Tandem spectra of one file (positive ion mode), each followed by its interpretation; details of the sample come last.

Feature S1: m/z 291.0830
55.0167 <6> = C3H3O+
56.0226 <6>
91.0524 <6>
93.0331 <8> = C6H5O+
111.0432 <15> = C6H7O2+
118.8801 <8>
123.0446 <56> = C7H7O2+
139.0392 <100> = C7H7O3+
140.0441 <9>
147.0435 <19> = C9H7O2+
161.0609 <6>
166.0583 <8>
207.0617 <20>
249.0747 <9> = C13H13O5+ (loss of C2H2O)
[M+H]+ of C15H14O6, probably epicatechin, Oc1cc(O)c2c(c1)OC(c1ccc(O)c(O)c1)C(O)C2. Estimated probability 0.80. Retention time: 5.4 min.
Candidates for C15H14O6 [M+H]+, with the chance of each: epicatechin, Oc1cc(O)c2c(c1)OC(c1ccc(O)c(O)c1)C(O)C2 (0.80); not listed (0.20)

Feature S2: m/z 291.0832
91.0535 <8> = C7H7+ benzyl/tropylium
111.0434 <3>
115.0557 <3>
119.0484 <11> = C8H7O+
123.0428 <64> = C7H7O2+
124.0485 <9>
127.0359 <4>
139.0387 <100> = C7H7O3+
140.0426 <4>
143.0483 <9> = C10H7O+
147.0455 <16>
161.0580 <5>
165.0543 <15> = C9H9O3+
207.0630 <9>
[M+H]+ of C15H14O6, probably epicatechin, Oc1cc(O)c2c(c1)OC(c1ccc(O)c(O)c1)C(O)C2. Class: Flavonoids. Estimated probability 0.81. Retention time: 5.4 min.
Candidates for C15H14O6 [M+H]+, with the chance of each: epicatechin, Oc1cc(O)c2c(c1)OC(c1ccc(O)c(O)c1)C(O)C2 (0.81); not listed (0.19)

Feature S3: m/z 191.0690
56.9413 <10>
77.0464 <13>
90.0439 <11>
91.0553 <29>
102.0452 <22> = C8H6+•
115.0551 <31> = C9H7+ (loss of C2H4O3)
116.0618 <16> = C9H8+•
118.0734 <12>
127.0517 <18>
130.0428 <19>
145.0636 <23> = C10H9O+ (loss of CH2O2)
173.0594 <15> = C11H9O2+ (loss of H2O)
176.0460 <100> = C10H8O3+•
191.0707 <66> = C11H11O3+ precursor
Ion formula probably C11H11O3+. This scan alone may not settle the call. Estimated probability 0.86. Retention time: 6.4 min.

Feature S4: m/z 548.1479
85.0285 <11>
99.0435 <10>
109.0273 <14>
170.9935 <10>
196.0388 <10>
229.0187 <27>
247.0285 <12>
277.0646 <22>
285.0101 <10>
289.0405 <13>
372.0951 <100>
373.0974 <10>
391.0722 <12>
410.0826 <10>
Low-mass fragments fit 85.0285 C4H5O2+. Formula: undetermined. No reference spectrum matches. Retention time: 6.2 min.

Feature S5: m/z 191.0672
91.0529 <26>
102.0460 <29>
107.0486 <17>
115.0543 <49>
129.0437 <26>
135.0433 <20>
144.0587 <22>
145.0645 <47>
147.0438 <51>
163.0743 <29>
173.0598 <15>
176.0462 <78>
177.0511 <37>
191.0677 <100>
Ion formula probably C9H12NaO3+. Retention time: 6.2 min.

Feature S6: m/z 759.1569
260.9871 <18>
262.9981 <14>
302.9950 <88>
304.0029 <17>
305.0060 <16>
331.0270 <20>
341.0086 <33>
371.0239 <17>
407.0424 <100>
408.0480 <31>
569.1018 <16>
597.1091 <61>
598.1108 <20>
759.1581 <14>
Losses from the precursor: C6H10O5 to 597.1091. Formula: undetermined. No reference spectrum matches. Retention time: 6.2 min.

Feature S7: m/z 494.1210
84.0433 <35> = C4H6NO+
129.0862 <14>
175.0254 <15> = C9H5NO3+•
177.0325 <14>
212.0680 <17>
216.0668 <30>
244.0413 <77>
245.0261 <54> = C13H9O3S+
245.0485 <15>
262.0518 <35> = C13H12NO3S+
273.0251 <16>
347.0696 <100> = C16H15N2O5S+
366.0782 <17> = C20H16NO4S+
419.0927 <18> = C19H19N2O7S+ (loss of C2H5NO2)
C21H24N3O9S+; most likely C21H23N3O9S as [M+H]+. No structure assigned. Estimated probability 0.77. Retention time: 6.4 min.
Candidates for C21H23N3O9S [M+H]+, with the chance of each: CC1=C(SCC(NC(=O)CCC(N)C(=O)O)C(=O)NCC(=O)O)C(=O)c2c(O)cccc2C1=O (0.50); not listed (0.50)

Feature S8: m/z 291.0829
79.9029 <7>
95.0489 <5> = C6H7O+
96.0667 <5>
105.0319 <9>
110.1346 <6>
121.0276 <11> = C7H5O2+
123.0444 <80> = C7H7O2+
137.0623 <6>
139.0388 <100> = C7H7O3+
161.0583 <5> = C10H9O2+
164.0441 <5>
165.0546 <7> = C9H9O3+
192.1097 <5>
207.0659 <12> = C11H11O4+ (loss of C4H4O2)
[M+H]+ of C15H14O6, probably epicatechin, Oc1cc(O)c2c(c1)OC(c1ccc(O)c(O)c1)C(O)C2. Class: Flavonoids. Estimated probability 0.80. Retention time: 5.4 min.
Candidates for C15H14O6 [M+H]+, with the chance of each: epicatechin, Oc1cc(O)c2c(c1)OC(c1ccc(O)c(O)c1)C(O)C2 (0.80); not listed (0.20)

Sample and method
Sample origin: Nepenthes x ventrata
MS platform: Bruker Daltonics maXis series
Preparation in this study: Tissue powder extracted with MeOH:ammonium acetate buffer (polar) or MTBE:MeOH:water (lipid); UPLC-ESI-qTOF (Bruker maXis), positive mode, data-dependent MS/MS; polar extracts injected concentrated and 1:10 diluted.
Run details: extract: polar (methanol buffer); method: diluted 1:10 injection, positive mode; treatment: fed Drosophila melanogaster; material: pitcher tissue; time: 72 h
Title: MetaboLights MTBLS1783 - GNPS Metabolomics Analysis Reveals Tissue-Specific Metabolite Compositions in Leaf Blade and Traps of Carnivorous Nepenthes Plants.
Keywords: GNPS Metabolomics MetaboLights
MassIVE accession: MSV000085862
